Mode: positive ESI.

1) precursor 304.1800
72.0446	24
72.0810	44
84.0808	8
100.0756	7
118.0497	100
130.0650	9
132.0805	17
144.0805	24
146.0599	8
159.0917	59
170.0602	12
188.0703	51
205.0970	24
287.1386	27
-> By mass alone: 159.0917 C10H11N2+, 144.0805 C10H10N+, 132.0805 C9H10N+, 130.0650 C9H8N+, 100.0756 C5H10NO+, 84.0808 C5H10N+, 72.0810 C4H10N+, 72.0446 C3H6NO+. Often a marker: 159.0917 (tryptophan immonium); isomers are possible. Eluted at 140 s.

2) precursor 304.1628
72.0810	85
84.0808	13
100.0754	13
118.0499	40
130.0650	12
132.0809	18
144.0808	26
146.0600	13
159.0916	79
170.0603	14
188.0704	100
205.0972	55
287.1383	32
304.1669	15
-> By mass alone: 132.0809 C9H10N+, 118.0499 C4H8NO3+, 100.0754 C5H10NO+, 84.0808 C5H10N+, 72.0810 C4H10N+. Ranked ion formulas (unconfirmed): C14H23N3NaO3+, score 0.22. Eluted at 141 s.

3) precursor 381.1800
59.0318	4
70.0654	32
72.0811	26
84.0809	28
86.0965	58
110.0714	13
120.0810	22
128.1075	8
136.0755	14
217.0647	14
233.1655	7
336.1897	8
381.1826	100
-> Ion formula probably C22H25N2O4+. This scan alone may not settle the call. Confidence 0.80. Eluted at 141 s.
Annotated peaks: 381.1826: precursor | 233.1655: C14H21N2O+ | 217.0647: C16H9O+ | 136.0755: C8H10NO+ | 128.1075: C7H14NO+ | 120.0810: C8H10N+ | 86.0965: C5H12N+ | 84.0809: C5H10N+ | 72.0811: C4H10N+ | 70.0654: C4H8N+
Candidates for C22H24N2O4 [M+H]+, with the chance of each: CCOc1ccccc1C1NC(=O)NC(c2ccccc2)=C1C(=O)OC(C)C (8%) | CC12CCC3c4ccc(O)c(NC(=O)c5ccno5)c4CCC3C1CCC2=O (3%) | CC12CCC3c4cc(NC(=O)c5ccno5)c(O)cc4CCC3C1CCC2=O (3%) | something else (86%)

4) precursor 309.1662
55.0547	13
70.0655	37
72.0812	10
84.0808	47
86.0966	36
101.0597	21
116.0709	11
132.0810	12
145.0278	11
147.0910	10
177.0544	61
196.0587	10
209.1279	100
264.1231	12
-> By mass alone: 147.0910 C9H11N2+, 116.0709 C5H10NO2+, 101.0597 C5H9O2+, 86.0966 C5H12N+, 84.0808 C5H10N+, 72.0812 C4H10N+, 70.0655 C4H8N+, 55.0547 C4H7+. Often a marker: 86.0966 (leucine or isoleucine immonium), 84.0808 (lysine or pipecolate immonium), 70.0655 (proline immonium); isomers are possible. Ranked ion formulas (unconfirmed): C13H21N6O3+, score 0.14. Eluted at 142 s.

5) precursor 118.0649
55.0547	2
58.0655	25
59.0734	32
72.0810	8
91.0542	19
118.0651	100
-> The ion is C8H8N+. Eluted at 143 s.

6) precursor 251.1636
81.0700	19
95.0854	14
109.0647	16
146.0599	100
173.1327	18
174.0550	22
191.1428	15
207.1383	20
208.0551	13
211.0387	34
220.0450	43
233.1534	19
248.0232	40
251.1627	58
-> The ion is C15H23O3+. This scan alone may not settle the call. Some main peaks are unassigned, so the spectrum may be mixed. Eluted at 143 s.

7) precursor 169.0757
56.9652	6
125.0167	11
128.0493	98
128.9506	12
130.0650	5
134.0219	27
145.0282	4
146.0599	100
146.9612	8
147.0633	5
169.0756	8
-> Probably not a sample metabolite as such: calcium adduct ion, CaC5H13N4+. Confidence 0.74. Eluted at 143 s.

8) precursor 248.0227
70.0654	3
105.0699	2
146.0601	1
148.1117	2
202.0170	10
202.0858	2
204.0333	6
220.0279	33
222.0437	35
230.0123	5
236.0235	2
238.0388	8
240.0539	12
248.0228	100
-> Probably not a sample metabolite as such: calcium adduct ion, CaC10H10NO4+. Confidence 0.82. Eluted at 144 s.

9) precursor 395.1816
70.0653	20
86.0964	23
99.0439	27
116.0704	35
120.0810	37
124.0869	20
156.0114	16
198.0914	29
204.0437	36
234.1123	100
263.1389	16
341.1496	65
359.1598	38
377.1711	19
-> Likely formula C19H26N2O7 ([M+H]+, ion C19H27N2O7+). This scan alone may not settle the call. Confidence 0.84. Eluted at 144 s.
Annotated peaks: 377.1711: C19H25N2O6+ | 359.1598: C19H23N2O5+ | 341.1496: C19H21N2O4+ | 263.1389: C14H19N2O3+ | 234.1123: C13H16NO3+ | 198.0914: C13H12NO+ | 120.0810: C8H10N+ | 116.0704: C5H10NO2+ | 99.0439: C5H7O2+ | 86.0964: C5H12N+ | 70.0653: C4H8N+

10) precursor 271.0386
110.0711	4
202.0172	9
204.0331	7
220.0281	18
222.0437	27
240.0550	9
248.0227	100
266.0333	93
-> Reads as metal adduct ion. Confidence 0.66. Eluted at 144 s.

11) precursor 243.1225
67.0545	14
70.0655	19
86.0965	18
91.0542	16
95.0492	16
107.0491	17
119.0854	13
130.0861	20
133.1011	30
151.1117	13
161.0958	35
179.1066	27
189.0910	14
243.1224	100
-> Neutral losses: 3 H2O to 189.0910, CH2O2 + H2O to 179.1066. By mass alone: 151.1117 C10H15O+, 133.1011 C10H13+, 119.0854 C9H11+, 107.0491 C7H7O+, 95.0492 C6H7O+, 91.0542 C7H7+, 86.0965 C5H12N+, 70.0655 C4H8N+, 67.0545 C5H7+. Often a marker: 91.0542 (benzyl or tropylium), 86.0965 (leucine or isoleucine immonium), 70.0655 (proline immonium); isomers are possible. Eluted at 145 s.

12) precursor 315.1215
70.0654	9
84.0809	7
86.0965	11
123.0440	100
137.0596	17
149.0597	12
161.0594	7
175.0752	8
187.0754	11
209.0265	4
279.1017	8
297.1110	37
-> Neutral losses: H2O to 297.1110. By mass alone: 123.0440 C7H7O2+, 86.0965 C5H12N+, 84.0809 C5H10N+, 70.0654 C4H8N+. Ranked ion formulas (unconfirmed): C13H20ClN4O3+, score 0.18. Eluted at 145 s.

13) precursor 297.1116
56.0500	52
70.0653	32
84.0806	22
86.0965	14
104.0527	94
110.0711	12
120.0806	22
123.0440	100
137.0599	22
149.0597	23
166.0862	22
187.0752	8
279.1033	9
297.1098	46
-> By mass alone: 137.0599 C8H9O2+, 123.0440 C7H7O2+, 120.0806 C8H10N+, 110.0711 C5H8N3+, 86.0965 C5H12N+, 84.0806 C5H10N+, 70.0653 C4H8N+, 56.0500 C3H6N+. Often a marker: 120.0806 (phenylalanine immonium), 84.0806 (lysine or pipecolate immonium), 70.0653 (proline immonium); isomers are possible. Ranked ion formulas (unconfirmed): C11H17N6O2S+, score 0.27; C10H21N2O6S+, score 0.09. Eluted at 146 s.

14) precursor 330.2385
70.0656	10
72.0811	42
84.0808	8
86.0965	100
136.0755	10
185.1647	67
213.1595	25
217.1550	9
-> Likely formula C16H31N3O4 ([M+H]+, ion C16H32N3O4+). Class: Polypeptides. Confidence 0.99. Eluted at 146 s.
Annotated peaks: 217.1550: C10H21N2O3+ | 213.1595: C11H21N2O2+ | 185.1647: C10H21N2O+ | 136.0755: C8H10NO+ | 86.0965: C5H12N+ | 84.0808: C5H10N+ | 72.0811: C4H10N+ | 70.0656: C4H8N+
Candidates for C16H31N3O4 [M+H]+, with the chance of each: Leu-Val-Val, CC(C)CC(N)C(=O)NC(C(=O)NC(C(=O)O)C(C)C)C(C)C (11%) | Ile-Val-Val, CCC(C)C(N)C(=O)NC(C(=O)NC(C(=O)O)C(C)C)C(C)C (5%) | Val-Ile-Val, CCC(C)C(NC(=O)C(N)C(C)C)C(=O)NC(C(=O)O)C(C)C (5%) | Val-Leu-Val, CC(C)CC(NC(=O)C(N)C(C)C)C(=O)NC(C(=O)O)C(C)C (3%) | something else (76%)

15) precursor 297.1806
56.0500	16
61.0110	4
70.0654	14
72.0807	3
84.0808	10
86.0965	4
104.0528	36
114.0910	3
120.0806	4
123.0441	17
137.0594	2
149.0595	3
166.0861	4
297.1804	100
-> Likely formula C15H24N2O4 ([M+H]+, ion C15H25N2O4+). This scan alone may not settle the call. Confidence 0.78. Eluted at 147 s.
Annotated peaks: 297.1804: precursor | 166.0861: C9H12NO2+ | 149.0595: C9H9O2+ | 137.0594: C8H9O2+ | 123.0441: C7H7O2+ | 120.0806: C8H10N+ | 114.0910: C6H12NO+ | 86.0965: C5H12N+ | 84.0808: C5H10N+ | 72.0807: C4H10N+ | 70.0654: C4H8N+ | 56.0500: C3H6N+

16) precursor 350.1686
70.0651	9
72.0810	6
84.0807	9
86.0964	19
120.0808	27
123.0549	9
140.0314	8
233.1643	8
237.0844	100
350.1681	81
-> Likely formula C15H25N3O5 ([M+Na]+, ion C15H25N3NaO5+). Confidence 0.86. Eluted at 148 s.
Annotated peaks: 350.1681: precursor | 237.0844: C9H14N2NaO4+ | 233.1643: C14H21N2O+ | 140.0314: C4H7NNaO3+ | 123.0549: C6H7N2O+ | 120.0808: C8H10N+ | 86.0964: C5H12N+ | 84.0807: C5H10N+ | 72.0810: C4H10N+ | 70.0651: C4H8N+

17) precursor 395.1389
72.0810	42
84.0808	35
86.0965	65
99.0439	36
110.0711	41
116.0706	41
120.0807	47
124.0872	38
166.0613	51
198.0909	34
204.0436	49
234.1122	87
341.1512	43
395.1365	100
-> Likely formula C17H22N4O5S ([M+H]+, ion C17H23N4O5S+). Class: Benzene and substituted derivatives. This scan alone may not settle the call. Confidence 0.82. Eluted at 148 s.
Annotated peaks: 395.1365: precursor | 234.1122: C13H16NO3+ | 166.0613: C7H8N3O2+ | 124.0872: C6H10N3+ | 120.0807: C8H10N+ | 116.0706: C5H10NO2+ | 110.0711: C5H8N3+ | 99.0439: C5H7O2+ | 86.0965: C5H12N+ | 84.0808: C5H10N+ | 72.0810: C4H10N+

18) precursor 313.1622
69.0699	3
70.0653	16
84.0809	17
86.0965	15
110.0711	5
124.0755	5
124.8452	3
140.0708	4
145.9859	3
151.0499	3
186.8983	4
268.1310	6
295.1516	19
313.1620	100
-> Neutral losses: H2O to 295.1516. By mass alone: 140.0708 C7H10NO2+, 124.0755 C7H10NO+, 110.0711 C5H8N3+, 86.0965 C5H12N+, 84.0809 C5H10N+, 70.0653 C4H8N+, 69.0699 C5H9+. Often a marker: 110.0711 (histidine immonium), 86.0965 (leucine or isoleucine immonium), 84.0809 (lysine or pipecolate immonium); isomers are possible. Ranked ion formulas (unconfirmed): C12H21N6O4+, score 0.21. Eluted at 148 s.

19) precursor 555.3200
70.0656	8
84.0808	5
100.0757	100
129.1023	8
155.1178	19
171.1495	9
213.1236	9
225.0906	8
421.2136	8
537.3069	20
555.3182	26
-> Ion formula probably C30H43N4O6+. This scan alone may not settle the call. Confidence 0.64. Eluted at 149 s.
Annotated peaks: 555.3182: precursor | 537.3069: C30H41N4O5+ | 421.2136: C25H29N2O4+ | 225.0906: C15H13O2+ | 213.1236: C10H17N2O3+ | 171.1495: C9H19N2O+ | 155.1178: C8H15N2O+ | 129.1023: C6H13N2O+ | 100.0757: C5H10NO+ | 84.0808: C5H10N+ | 70.0656: C4H8N+

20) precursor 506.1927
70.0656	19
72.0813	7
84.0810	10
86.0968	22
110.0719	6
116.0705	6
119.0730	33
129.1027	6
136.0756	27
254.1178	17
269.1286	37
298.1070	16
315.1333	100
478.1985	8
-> Likely formula C27H27N3O7 ([M+H]+, ion C27H28N3O7+). Confidence 0.87. Eluted at 149 s.
Annotated peaks: 478.1985: C26H28N3O6+ | 315.1333: C17H19N2O4+ | 298.1070: C17H16NO4+ | 269.1286: C16H17N2O2+ | 254.1178: C16H16NO2+ | 136.0756: C8H10NO+ | 129.1027: C6H13N2O+ | 119.0730: C8H9N+• | 116.0705: C5H10NO2+ | 110.0719: C5H8N3+ | 86.0968: C5H12N+ | 84.0810: C5H10N+ | 72.0813: C4H10N+ | 70.0656: C4H8N+

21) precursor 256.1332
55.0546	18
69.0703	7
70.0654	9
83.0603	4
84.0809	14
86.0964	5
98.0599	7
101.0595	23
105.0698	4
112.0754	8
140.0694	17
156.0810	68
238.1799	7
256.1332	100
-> Likely formula C16H18NO2 ([M]+, ion C16H18NO2+). Confidence 0.88. Eluted at 149 s.
Annotated peaks: 256.1332: precursor | 156.0810: C11H10N+ | 112.0754: C6H10NO+ | 105.0698: C8H9+ | 101.0595: C5H9O2+ | 98.0599: C5H8NO+ | 86.0964: C5H12N+ | 84.0809: C5H10N+ | 70.0654: C4H8N+ | 69.0703: C5H9+ | 55.0546: C4H7+
Candidates for C16H18NO2 [M]+, with the chance of each: O=C(O)CCCC[n+]1ccc(-c2ccccc2)cc1 (in silico) (18%) | O=C(O)CCCC[n+]1cccc(-c2ccccc2)c1 (in silico) (3%) | something else (79%)

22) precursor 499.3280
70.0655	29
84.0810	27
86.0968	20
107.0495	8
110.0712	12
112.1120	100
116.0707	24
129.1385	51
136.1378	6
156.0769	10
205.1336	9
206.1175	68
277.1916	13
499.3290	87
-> Tentatively O=C(CCc1ccccc1O)NCCCNCCCCNCCCNC(=O)CCc1ccccc1O or a related isomer (C28H42N4O4, [M+H]+). Class: Phenols. Confidence 0.51. Eluted at 150 s.
Annotated peaks: 499.3290: precursor | 277.1916: C16H25N2O2+ | 206.1175: C12H16NO2+ | 205.1336: C12H17N2O+ | 156.0769: C6H10N3O2+ | 129.1385: C7H17N2+ | 116.0707: C5H10NO2+ | 112.1120: C7H14N+ | 110.0712: C5H8N3+ | 107.0495: C7H7O+ | 86.0968: C5H12N+ | 84.0810: C5H10N+ | 70.0655: C4H8N+
Candidates for C28H42N4O4 [M+H]+, with the chance of each: O=C(CCc1ccccc1O)NCCCNCCCCNCCCNC(=O)CCc1ccccc1O (17%) | NCCCNCCCCN(CCCNC(=O)CCc1ccc(O)cc1)C(=O)CCc1ccc(O)cc1 (in silico) (7%) | O=C(CCc1ccc(O)cc1)NCCCNCCCCNCCCNC(=O)CCc1ccc(O)cc1 (4%) | something else (72%)

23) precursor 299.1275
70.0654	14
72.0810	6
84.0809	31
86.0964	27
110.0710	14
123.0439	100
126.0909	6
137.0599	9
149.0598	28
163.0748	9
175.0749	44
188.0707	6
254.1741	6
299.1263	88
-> By mass alone: 137.0599 C8H9O2+, 123.0439 C7H7O2+, 110.0710 C5H8N3+, 86.0964 C5H12N+, 84.0809 C5H10N+, 72.0810 C4H10N+, 70.0654 C4H8N+. Often a marker: 86.0964 (leucine or isoleucine immonium), 84.0809 (lysine or pipecolate immonium); isomers are possible. Eluted at 152 s.

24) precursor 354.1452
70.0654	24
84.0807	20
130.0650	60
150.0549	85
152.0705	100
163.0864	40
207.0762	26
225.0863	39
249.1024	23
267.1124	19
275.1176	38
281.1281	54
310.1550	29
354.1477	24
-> Likely formula C19H19N3O4 ([M+H]+, ion C19H20N3O4+). Confidence 0.86. Eluted at 152 s.
Annotated peaks: 354.1477: precursor | 310.1550: C18H20N3O2+ | 281.1281: C17H17N2O2+ | 275.1176: C18H15N2O+ | 267.1124: C16H15N2O2+ | 249.1024: C16H13N2O+ | 225.0863: C10H13N2O4+ | 207.0762: C10H11N2O3+ | 163.0864: C9H11N2O+ | 152.0705: C8H10NO2+ | 150.0549: C8H8NO2+ | 130.0650: C9H8N+ | 84.0807: C5H10N+ | 70.0654: C4H8N+
Candidates for C19H19N3O4 [M+H]+, with the chance of each: Cc1ncc(CO)c(C2NC(C(=O)O)Cc3c2[nH]c2ccccc32)c1O (46%) | Cc1ncc(CO)c(C=NC(Cc2c[nH]c3ccccc23)C(=O)O)c1O (9%) | O=C(O)C1=CC(=CC=NC(Cc2c[nH]c3ccccc23)C(=O)O)CCN1 (3%) | something else (42%)

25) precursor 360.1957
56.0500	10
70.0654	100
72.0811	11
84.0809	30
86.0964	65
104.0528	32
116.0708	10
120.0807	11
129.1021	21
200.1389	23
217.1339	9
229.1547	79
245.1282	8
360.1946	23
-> Likely formula C16H29N3O4S ([M+H]+, ion C16H30N3O4S+). Confidence 0.85. Eluted at 153 s.
Annotated peaks: 360.1946: precursor | 245.1282: C14H17N2O2+ | 229.1547: C11H21N2O3+ | 217.1339: C13H17N2O+ | 200.1389: C9H18N3O2+ | 129.1021: C6H13N2O+ | 120.0807: C8H10N+ | 116.0708: C5H10NO2+ | 104.0528: C4H10NS+ | 86.0964: C5H12N+ | 84.0809: C5H10N+ | 72.0811: C4H10N+ | 70.0654: C4H8N+ | 56.0500: C3H6N+
Candidates for C16H29N3O4S [M+H]+, with the chance of each: Met-Pro-Leu, CSCCC(N)C(=O)N1CCCC1C(=O)NC(CC(C)C)C(=O)O (20%) | Met-Pro-Ile, CCC(C)C(NC(=O)C1CCCN1C(=O)C(N)CCSC)C(=O)O (17%) | something else (63%)

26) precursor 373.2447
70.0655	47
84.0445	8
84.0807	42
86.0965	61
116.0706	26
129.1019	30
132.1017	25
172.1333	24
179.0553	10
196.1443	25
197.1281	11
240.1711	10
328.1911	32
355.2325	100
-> Tentatively Gln-Leu-Ile, CCC(C)C(NC(=O)C(CC(C)C)NC(=O)C(N)CCC(N)=O)C(=O)O or a related isomer (C17H32N4O5, [M+H]+). Confidence 0.52. Eluted at 153 s.
Annotated peaks: 355.2325: C17H31N4O4+ | 240.1711: C12H22N3O2+ | 197.1281: C10H17N2O2+ | 196.1443: C10H18N3O+ | 179.0553: C7H7N4O2+ | 172.1333: C9H18NO2+ | 132.1017: C6H14NO2+ | 129.1019: C6H13N2O+ | 116.0706: C5H10NO2+ | 86.0965: C5H12N+ | 84.0807: C5H10N+ | 84.0445: C4H6NO+ | 70.0655: C4H8N+

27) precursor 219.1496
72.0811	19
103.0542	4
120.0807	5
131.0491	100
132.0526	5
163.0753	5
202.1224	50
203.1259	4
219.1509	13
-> Tentatively Cinnamoyl putrescin, NCCCCNC(=O)C=Cc1ccccc1 (C13H18N2O, [M+H]+). Class: Cinnamic acids and derivatives. Confidence 0.67. Eluted at 154 s.
Annotated peaks: 219.1509: precursor | 202.1224: C13H16NO+ | 131.0491: C9H7O+ | 120.0807: C8H10N+ | 103.0542: C8H7+ | 72.0811: C4H10N+
Candidates for C13H18N2O [M+H]+, with the chance of each: Cinnamoyl putrescin, NCCCCNC(=O)C=Cc1ccccc1 (67%) | something else (33%)

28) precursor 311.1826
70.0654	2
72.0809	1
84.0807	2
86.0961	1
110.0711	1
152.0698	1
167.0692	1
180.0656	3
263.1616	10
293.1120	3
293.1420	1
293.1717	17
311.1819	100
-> Neutral losses: H2O to 293.1717. Ranked ion formulas (unconfirmed): C13H23N6O3+, score 0.77. The first would be C13H22N6O3 as [M+H]+. Under C13H23N6O3+: fragment formulas: 293.1717 C13H21N6O2+, 263.1616 C12H19N6O+, 180.0656 C9H10NO3+, 152.0698 C8H10NO2+, 110.0711 C5H8N3+, 86.0961 C5H12N+, 84.0807 C5H10N+, 72.0809 C4H10N+, 70.0654 C4H8N+. Eluted at 154 s.

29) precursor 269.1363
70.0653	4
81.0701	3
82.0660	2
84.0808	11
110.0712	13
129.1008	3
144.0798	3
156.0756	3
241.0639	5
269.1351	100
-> By mass alone: 110.0712 C5H8N3+, 84.0808 C5H10N+, 81.0701 C6H9+, 70.0653 C4H8N+. Often a marker: 110.0712 (histidine immonium), 84.0808 (lysine or pipecolate immonium), 70.0653 (proline immonium); isomers are possible. Eluted at 154 s.

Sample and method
Species: Mus musculus
Acquired on: Q Exactive
Sample metadata: method: C18 reverse phase, positive mode, Q Exactive; latitude and longitude as deposited: 42.06 N, 87.67 W; extract: methanol-water (1:1); strain: C57BL/6N; time: pre sleep deprivation; material: stool; treatment: BBS (control); sleep: sleep deprivation
Dataset: ONR Primary - Stool
